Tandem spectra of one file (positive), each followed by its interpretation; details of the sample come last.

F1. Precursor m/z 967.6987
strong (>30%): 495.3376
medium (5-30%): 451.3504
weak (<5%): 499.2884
Tentative composition C60H96NaO8+. This scan alone may not settle the call. Some main peaks are unassigned, so the spectrum may be mixed. RT 359 s.

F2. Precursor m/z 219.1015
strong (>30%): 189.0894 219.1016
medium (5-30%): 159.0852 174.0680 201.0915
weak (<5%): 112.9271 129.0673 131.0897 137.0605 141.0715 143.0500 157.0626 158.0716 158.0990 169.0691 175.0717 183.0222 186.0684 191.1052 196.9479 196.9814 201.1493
Ion formula C13H15O3+; adduct and structure open. This scan alone may not settle the call. RT 194 s.

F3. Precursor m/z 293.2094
strong (>30%): 275.2002 [C18H27O2+ (H2O lost)]
medium (5-30%): 91.0510 97.1028 117.0697 [C9H9+] 119.0843 121.1016 [C9H13+] 123.1204 125.0603 [C7H9O2+] 125.0937 149.0944 149.1284 153.0921 [C9H13O2+] 163.1170 169.0969 177.1263 [C12H17O+] 189.1147 215.1753 229.1926 239.1766 257.1879 265.2167 [C17H29O2+ (CO lost)] 275.1261
C18H29O3+; most likely C18H28O3 as [M+H]+. No structure assigned. RT 233 s.

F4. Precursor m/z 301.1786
strong (>30%): 259.1331 [C16H19O3+ (C3H6 lost)] 301.1790 [C19H25O3+ precursor]
medium (5-30%): 205.1221 [C13H17O2+ (C6H8O lost)] 217.1261 241.1200
weak (<5%): 97.0638 131.9742 146.0734 169.1048 177.1053 185.0986 187.0430 191.1034 199.1030 208.0100 213.1255 215.0968 216.1916 223.1174 225.1273 [C16H17O+ (C3H8O2 lost)] 227.1060 241.1579
Tentative composition C19H25O3+. Likely class: Prenol lipids. RT 364 s.
Chance of each structure for C19H24O3 [M+H]+: Sageone, CC(C)c1cc2c(c(O)c1O)C1=C(CC2)C(C)(C)CCC1=O, p=39%; other, p=61%

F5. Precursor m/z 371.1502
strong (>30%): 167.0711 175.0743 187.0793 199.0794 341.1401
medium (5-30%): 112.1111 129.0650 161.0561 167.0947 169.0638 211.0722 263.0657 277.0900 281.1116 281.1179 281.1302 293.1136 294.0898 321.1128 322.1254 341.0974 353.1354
Tentative composition C21H23O6+. This scan alone may not settle the call. Some main peaks are unassigned, so the spectrum may be mixed. RT 197 s.

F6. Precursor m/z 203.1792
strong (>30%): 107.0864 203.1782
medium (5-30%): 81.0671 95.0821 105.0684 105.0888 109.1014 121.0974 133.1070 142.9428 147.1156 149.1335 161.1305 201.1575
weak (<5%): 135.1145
Ion formula C15H23+; adduct and structure open. This scan alone may not settle the call. RT 375 s.

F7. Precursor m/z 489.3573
strong (>30%): 443.3550 [C29H47O3+ (CH2O2 lost)] 489.3559 [C30H49O5+ precursor]
medium (5-30%): 165.1320 173.1359 285.8010
weak (<5%): 445.3440 447.7932
Tentative composition C30H49O5+. RT 344 s.

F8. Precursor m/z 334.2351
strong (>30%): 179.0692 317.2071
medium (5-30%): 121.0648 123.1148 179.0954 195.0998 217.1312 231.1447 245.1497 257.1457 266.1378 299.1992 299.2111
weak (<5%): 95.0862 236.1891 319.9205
Precursor loses NH3 to 317.2071. Candidate ion formulas, none certain: C18H33NNaO3+, score 0.19. RT 344 s.

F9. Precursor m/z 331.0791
strong (>30%): 163.0396 [C9H7O3+] 313.0725 [C17H13O6+ (H2O lost)]
medium (5-30%): 115.1517 123.0487 133.0267 145.0252 151.0359 164.0376 181.0441 191.0343 [C10H7O4+] 203.0339 [C11H7O4+] 285.0548
weak (<5%): 142.1405 151.1552 313.7380
Ion formula C17H15O7+; adduct and structure open. This scan alone may not settle the call. RT 192 s.

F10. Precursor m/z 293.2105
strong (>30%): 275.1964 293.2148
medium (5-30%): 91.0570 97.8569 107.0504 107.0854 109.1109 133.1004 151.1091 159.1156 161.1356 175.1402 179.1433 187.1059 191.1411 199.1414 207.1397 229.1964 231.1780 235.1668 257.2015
Low-mass fragments fit 107.0854 C8H11+, 107.0504 C7H7O+. RT 322 s.

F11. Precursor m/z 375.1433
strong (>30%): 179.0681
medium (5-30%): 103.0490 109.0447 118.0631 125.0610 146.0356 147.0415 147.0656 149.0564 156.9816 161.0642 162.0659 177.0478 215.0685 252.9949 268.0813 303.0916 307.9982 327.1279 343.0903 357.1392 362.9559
Tentative composition C20H23O7+. This scan alone may not settle the call. Some main peaks are unassigned, so the spectrum may be mixed. RT 179 s.

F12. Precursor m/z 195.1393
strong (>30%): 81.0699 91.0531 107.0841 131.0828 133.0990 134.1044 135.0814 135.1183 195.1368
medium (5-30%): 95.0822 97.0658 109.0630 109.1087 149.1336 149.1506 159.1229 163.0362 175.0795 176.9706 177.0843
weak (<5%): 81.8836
Ion formula C12H19O2+; adduct and structure open. This scan alone may not settle the call. RT 245 s.

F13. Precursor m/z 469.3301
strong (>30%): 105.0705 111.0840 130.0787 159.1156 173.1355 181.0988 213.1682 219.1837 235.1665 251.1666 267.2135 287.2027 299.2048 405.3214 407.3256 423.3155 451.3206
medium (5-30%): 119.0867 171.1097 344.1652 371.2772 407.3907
Precursor loses H2O to 451.3206. Low-mass fragments fit 119.0867 C9H11+, 105.0705 C8H9+. RT 256 s.

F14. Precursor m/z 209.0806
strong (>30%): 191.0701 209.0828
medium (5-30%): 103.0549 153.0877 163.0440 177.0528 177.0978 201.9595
Precursor loses H2O to 191.0701. Low-mass fragments fit 103.0549 C8H7+. RT 177 s.

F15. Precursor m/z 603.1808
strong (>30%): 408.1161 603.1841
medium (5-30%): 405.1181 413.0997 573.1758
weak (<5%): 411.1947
Candidate ion formulas, none certain: C31H32NaO11+, score 0.19. RT 239 s.

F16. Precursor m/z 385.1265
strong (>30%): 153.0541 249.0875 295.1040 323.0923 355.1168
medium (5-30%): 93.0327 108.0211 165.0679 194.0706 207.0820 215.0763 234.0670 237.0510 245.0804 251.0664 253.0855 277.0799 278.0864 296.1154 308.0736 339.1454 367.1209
Precursor loses CH2O to 355.1168, C5H8O4 to 253.0855. RT 227 s.

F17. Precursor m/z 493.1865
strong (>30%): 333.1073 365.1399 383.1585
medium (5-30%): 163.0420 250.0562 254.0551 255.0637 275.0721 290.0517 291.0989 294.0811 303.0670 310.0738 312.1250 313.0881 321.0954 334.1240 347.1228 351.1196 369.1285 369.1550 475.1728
Unassigned. RT 264 s.

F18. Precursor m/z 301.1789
strong (>30%): 203.1017 231.1005 [C14H15O3+ (C5H10 lost)] 273.1868 [C18H25O2+ (CO lost)] 283.1673 [C19H23O2+ (H2O lost)] 301.1793 [C19H25O3+ precursor]
medium (5-30%): 99.9901 158.0738 [C11H10O+•] 161.0599 [C10H9O2+] 169.0557 188.0819 [C12H12O2+•] 193.0501 213.1246 215.1105 217.1240 219.0976 224.1170 231.1335 257.1531 [C17H21O2+ (C2H4O lost)] 258.0497 259.1654 272.9422 284.1762 [C19H24O2+•]
Ion formula C19H25O3+; adduct and structure open. This scan alone may not settle the call. RT 258 s.
Chance of each structure for C19H24O3 [M+H]+: Pirnabine, CC(=O)Oc1cc(C)cc2c1C1=C(CCC(C)C1)C(C)(C)O2, p=37%; CC(C)C1=C(O)C2=C(C(=O)C1=O)C1(C)CCCC(C)(C)C1=C2, p=7%; Sageone, CC(C)c1cc2c(c(O)c1O)C1=C(CC2)C(C)(C)CCC1=O, p=5%; other, p=51%

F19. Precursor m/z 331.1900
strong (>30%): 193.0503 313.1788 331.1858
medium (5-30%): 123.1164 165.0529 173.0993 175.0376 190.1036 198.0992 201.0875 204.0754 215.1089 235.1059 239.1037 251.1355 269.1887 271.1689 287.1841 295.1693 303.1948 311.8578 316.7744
Precursor loses H2O to 313.1788, CO to 303.1948, 2 H2O to 295.1693, C2H4O2 to 271.1689. Low-mass fragments fit 123.1164 C9H15+. RT 303 s.

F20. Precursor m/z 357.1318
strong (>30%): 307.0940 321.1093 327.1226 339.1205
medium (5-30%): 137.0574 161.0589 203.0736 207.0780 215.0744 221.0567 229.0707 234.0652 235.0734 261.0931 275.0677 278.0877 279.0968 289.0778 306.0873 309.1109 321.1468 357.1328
Ion formula C20H21O6+; adduct and structure open. This scan alone may not settle the call. RT 221 s.

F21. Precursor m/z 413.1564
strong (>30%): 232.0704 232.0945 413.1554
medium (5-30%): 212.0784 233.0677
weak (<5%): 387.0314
Unassigned. RT 219 s.

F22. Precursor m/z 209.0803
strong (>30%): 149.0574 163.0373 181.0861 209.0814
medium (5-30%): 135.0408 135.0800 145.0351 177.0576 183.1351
C11H13O4+; most likely C11H12O4 as [M+H]+. No structure assigned. Some main peaks are unassigned, so the spectrum may be mixed. RT 214 s.

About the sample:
Sample origin: Rosmarinus officinalis
MS platform: Maxis II qTOF
Method: Maxis II qTOF
Material: stem
Setting: plant zone 7
Dataset: Rosmarinus officinalis - Rosemary plant - 3D molecular cartography
MassIVE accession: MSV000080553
